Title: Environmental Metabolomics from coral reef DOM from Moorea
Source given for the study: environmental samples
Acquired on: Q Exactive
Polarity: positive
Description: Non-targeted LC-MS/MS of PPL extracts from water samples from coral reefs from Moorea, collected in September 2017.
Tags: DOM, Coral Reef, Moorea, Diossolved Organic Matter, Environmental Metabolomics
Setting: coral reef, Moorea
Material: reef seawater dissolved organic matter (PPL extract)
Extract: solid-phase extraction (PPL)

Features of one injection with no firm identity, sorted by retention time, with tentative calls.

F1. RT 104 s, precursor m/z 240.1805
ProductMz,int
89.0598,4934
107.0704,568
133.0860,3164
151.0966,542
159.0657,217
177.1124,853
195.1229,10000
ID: Fragments with one fitting formula: 151.0966 C6H15O4+, 107.0704 C4H11O3+.

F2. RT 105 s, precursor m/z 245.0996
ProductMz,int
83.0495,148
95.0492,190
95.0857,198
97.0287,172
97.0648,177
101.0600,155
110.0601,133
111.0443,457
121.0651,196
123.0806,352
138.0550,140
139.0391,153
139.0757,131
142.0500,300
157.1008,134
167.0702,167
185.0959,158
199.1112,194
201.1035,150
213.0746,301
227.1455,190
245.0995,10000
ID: Fragments with one fitting formula: 157.1008 C12H13+, 138.0550 C7H8NO2+, 121.0651 C8H9O+, 110.0601 C6H8NO+, 101.0600 C5H9O2+, 95.0857 C7H11+, 95.0492 C6H7O+, 83.0495 C5H7O+.

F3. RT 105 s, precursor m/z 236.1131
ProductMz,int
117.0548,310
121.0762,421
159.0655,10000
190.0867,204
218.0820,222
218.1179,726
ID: Fragments with one fitting formula: 159.0655 C7H11O4+.
